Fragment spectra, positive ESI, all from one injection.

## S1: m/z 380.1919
strong [over 25%]: m/z 69.0339 [C4H5O+], 87.0443 [C4H7O2+]
weak [up to 25%]: m/z 61.0178, 85.9089, 85.9123, 105.0547 [C4H9O3+], 146.1034, 155.0705 [C8H11O3+], 156.0745, 173.0817 [C8H13O4+], 217.8548, 244.9893, 259.1187 [C12H19O6+]
Result: Likely CC(O)CC(=O)OC(C)CC(=O)OC(C)CC(=O)OC(C)CC(=O)O (C16H26O9, [M+NH4]+). Class: Carboxylic acids and derivatives. (p = 0.76). Retention time: 205 s.
Ranked candidates for C16H26O9 [M+NH4]+: CC(O)CC(=O)OC(C)CC(=O)OC(C)CC(=O)OC(C)CC(=O)O: 0.76; not listed: 0.24

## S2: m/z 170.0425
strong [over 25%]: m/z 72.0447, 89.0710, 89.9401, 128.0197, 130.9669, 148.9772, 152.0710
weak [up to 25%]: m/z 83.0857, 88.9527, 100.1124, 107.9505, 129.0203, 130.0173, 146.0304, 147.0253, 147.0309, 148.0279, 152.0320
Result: Ion formula probably C5H9NNaO4+. Another ion of the same compound would help confirm this. Much of the strong signal is not assigned to this ion. Retention time: 15 s.

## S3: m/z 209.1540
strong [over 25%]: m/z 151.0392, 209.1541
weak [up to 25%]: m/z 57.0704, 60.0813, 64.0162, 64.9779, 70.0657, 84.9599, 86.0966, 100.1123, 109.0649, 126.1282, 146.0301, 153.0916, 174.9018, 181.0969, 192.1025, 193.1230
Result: Mass differences fit C4H8 to 153.0916. Fragments with one fitting formula: 100.1123 C6H14N+, 86.0966 C5H12N+, 60.0813 C3H10N+, 57.0704 C4H9+. No confident formula. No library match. Retention time: 225 s.

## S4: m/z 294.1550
strong [over 25%]: m/z 69.0339 [C4H5O+], 87.0442 [C4H7O2+], 90.9768, 105.0548 [C4H9O3+], 155.0706 [C8H11O3+], 158.9643
weak [up to 25%]: m/z 61.8963, 76.0773, 80.9481, 173.0813 [C8H13O4+], 178.9177, 181.9748, 191.0918 [C8H15O5+]
Result: Tentatively 3R-[3R-(3R-Hydroxybutyryloxy)-butyryloxy)buteric acid, CC(O)CC(=O)OC(C)CC(=O)OC(C)CC(=O)O or a related isomer (C12H20O7, [M+NH4]+). (p = 0.51). Retention time: 177 s.
Ranked candidates for C12H20O7 [M+NH4]+: 3R-[3R-(3R-Hydroxybutyryloxy)-butyryloxy)buteric acid, CC(O)CC(=O)OC(C)CC(=O)OC(C)CC(=O)O: 0.29; not listed: 0.71

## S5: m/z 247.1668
strong [over 25%]: m/z 124.0873 [C6H10N3+], 224.9276
weak [up to 25%]: m/z 78.9462, 110.0986, 125.0908, 154.0199, 156.0672, 178.9456, 201.8578, 201.9334, 206.9174, 216.1557
Result: Ion formula probably C12H19N6+. Another ion of the same compound would help confirm this. (p = 0.60). Retention time: 115 s.

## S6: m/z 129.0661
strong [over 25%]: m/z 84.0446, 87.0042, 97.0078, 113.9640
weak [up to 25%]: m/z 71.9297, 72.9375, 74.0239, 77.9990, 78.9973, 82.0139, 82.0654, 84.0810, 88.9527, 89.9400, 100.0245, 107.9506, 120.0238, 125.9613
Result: Ion formula C5H9N2O2+; adduct and structure open. Much of the strong signal is not assigned to this ion. Retention time: 75 s.

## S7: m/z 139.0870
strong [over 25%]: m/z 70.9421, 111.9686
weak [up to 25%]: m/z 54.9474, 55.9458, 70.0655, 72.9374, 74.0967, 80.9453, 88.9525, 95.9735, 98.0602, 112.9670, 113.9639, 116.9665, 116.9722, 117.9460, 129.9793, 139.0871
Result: Fragments with one fitting formula: 74.0967 C4H12N+, 70.0655 C4H8N+. No confident formula. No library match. Retention time: 75 s.

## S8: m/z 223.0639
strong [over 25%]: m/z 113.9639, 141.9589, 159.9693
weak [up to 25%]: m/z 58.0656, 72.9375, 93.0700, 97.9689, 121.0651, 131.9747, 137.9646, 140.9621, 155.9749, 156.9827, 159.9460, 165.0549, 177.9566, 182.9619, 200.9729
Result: Likely inorganic or metal-containing ion. (p = 0.80). Retention time: 249 s.

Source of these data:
Acquired on: Q Exactive
Method: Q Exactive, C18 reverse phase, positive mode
Run type: blank
Data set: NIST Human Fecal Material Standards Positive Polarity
